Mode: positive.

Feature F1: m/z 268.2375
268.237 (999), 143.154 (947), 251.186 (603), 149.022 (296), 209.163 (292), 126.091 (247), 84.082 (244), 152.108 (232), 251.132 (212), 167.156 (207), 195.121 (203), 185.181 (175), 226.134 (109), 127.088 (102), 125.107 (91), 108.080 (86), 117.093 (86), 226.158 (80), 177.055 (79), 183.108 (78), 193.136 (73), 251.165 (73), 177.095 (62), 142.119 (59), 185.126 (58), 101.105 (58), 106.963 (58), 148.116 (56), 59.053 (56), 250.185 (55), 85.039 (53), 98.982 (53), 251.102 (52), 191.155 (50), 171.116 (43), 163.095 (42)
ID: Precursor loses C3H9N to 209.163. Low-mass fragments fit 143.154 C8H19N2+, 125.107 C7H13N2+, 108.080 C7H10N+, 85.039 C3H5N2O+. No confident formula. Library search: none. Retention 7.9 min.

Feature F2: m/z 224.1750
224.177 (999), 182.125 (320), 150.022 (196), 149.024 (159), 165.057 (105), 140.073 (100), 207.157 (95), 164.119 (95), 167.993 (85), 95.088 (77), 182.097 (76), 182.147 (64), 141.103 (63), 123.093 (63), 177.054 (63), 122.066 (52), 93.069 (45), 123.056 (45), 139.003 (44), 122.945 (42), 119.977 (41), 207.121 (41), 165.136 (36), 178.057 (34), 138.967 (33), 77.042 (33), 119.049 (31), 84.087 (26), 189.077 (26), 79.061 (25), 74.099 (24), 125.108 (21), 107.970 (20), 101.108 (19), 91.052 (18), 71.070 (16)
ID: Low-mass fragments fit 141.103 C7H13N2O+, 125.108 C7H13N2+, 101.108 C5H13N2+, 93.069 C7H9+. No confident formula. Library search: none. Retention 8.2 min.

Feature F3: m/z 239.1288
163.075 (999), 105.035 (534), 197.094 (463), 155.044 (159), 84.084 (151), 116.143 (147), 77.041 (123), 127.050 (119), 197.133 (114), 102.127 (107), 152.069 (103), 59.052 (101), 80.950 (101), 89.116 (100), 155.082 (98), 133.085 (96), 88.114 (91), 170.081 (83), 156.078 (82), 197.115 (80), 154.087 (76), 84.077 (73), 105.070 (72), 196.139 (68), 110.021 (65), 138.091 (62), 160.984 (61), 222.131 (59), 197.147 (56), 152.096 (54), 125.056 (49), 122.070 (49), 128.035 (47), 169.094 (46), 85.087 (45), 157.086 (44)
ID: Low-mass fragments fit 105.070 C8H9+. No confident formula. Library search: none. Retention 10.5 min.

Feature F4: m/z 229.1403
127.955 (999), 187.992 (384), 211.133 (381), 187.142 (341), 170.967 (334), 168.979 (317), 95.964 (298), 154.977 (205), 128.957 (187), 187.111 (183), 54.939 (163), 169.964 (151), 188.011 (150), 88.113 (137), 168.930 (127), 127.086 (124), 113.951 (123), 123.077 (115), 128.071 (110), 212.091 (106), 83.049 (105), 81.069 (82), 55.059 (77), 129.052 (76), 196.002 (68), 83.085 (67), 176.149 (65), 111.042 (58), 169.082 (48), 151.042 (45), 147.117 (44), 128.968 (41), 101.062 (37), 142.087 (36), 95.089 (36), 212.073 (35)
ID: No confident formula. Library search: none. Retention 11.2 min.

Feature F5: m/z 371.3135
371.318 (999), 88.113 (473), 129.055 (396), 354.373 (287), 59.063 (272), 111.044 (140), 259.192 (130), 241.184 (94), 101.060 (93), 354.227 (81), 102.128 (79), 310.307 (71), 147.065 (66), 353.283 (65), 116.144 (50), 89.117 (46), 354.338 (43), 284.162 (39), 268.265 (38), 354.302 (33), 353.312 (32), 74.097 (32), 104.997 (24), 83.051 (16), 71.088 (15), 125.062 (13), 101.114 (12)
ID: Low-mass fragments fit 116.144 C7H18N+, 102.128 C6H16N+, 88.113 C5H14N+, 74.097 C4H12N+. No confident formula. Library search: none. Retention 11.7 min.

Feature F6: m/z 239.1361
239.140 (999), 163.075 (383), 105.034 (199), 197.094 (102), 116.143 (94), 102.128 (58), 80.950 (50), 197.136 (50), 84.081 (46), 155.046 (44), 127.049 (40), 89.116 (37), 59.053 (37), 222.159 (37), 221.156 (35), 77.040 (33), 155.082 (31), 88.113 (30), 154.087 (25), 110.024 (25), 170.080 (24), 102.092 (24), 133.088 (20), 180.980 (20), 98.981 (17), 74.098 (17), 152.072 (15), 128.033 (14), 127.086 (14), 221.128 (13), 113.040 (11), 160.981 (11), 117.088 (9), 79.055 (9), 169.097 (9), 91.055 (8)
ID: Low-mass fragments fit 116.143 C7H18N+, 102.128 C6H16N+, 102.092 C5H12NO+, 88.113 C5H14N+, 84.081 C5H10N+. No confident formula. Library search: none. Retention 12.0 min.

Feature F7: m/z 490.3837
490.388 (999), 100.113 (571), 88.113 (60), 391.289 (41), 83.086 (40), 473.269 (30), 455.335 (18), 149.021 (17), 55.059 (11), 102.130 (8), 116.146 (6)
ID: Low-mass fragments fit 100.113 C6H14N+, 88.113 C5H14N+, 83.086 C6H11+. No confident formula. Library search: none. Retention 14.2 min.

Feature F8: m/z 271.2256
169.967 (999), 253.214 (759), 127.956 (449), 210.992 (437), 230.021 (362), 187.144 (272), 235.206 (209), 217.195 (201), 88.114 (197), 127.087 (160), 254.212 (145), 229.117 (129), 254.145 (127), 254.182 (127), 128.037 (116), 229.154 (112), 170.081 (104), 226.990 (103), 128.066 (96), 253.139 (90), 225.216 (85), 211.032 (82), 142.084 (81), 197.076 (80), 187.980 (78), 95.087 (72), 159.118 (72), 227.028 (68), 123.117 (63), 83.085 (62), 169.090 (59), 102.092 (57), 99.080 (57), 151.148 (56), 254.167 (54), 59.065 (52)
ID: Precursor loses 3 H2O to 217.195. Low-mass fragments fit 151.148 C11H19+, 123.117 C9H15+, 83.085 C6H11+. No confident formula. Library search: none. Retention 15.7 min.

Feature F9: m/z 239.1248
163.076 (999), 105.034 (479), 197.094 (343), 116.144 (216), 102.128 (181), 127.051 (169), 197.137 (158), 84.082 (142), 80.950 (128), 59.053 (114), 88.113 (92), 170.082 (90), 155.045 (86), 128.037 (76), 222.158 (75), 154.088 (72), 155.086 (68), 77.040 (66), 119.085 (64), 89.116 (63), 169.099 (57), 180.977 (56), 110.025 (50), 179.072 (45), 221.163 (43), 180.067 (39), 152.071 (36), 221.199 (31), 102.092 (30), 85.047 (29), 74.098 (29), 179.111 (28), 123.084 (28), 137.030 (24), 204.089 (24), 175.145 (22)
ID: No confident formula. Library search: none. Retention 15.9 min.

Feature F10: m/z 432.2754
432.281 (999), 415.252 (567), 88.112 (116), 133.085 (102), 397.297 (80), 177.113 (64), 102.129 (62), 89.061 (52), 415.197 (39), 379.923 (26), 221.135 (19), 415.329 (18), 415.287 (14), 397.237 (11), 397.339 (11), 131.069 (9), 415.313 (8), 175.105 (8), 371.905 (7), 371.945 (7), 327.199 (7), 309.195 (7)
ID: Low-mass fragments fit 102.129 C6H16N+, 89.061 C4H9O2+, 88.112 C5H14N+. Candidate ion formulas, none certain: C22H42NO5S+, score 0.49. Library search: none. Retention 16.7 min.

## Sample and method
Study design: Postmortem serum from infants who died of Sudden Infant Death Syndrome was compared with control infants by lipidomics. Pooled plasma, experiment pool and lipid standard runs serve as quality and reference samples.
Material: lipid standards
Run type: standard
Method: positive mode
Study: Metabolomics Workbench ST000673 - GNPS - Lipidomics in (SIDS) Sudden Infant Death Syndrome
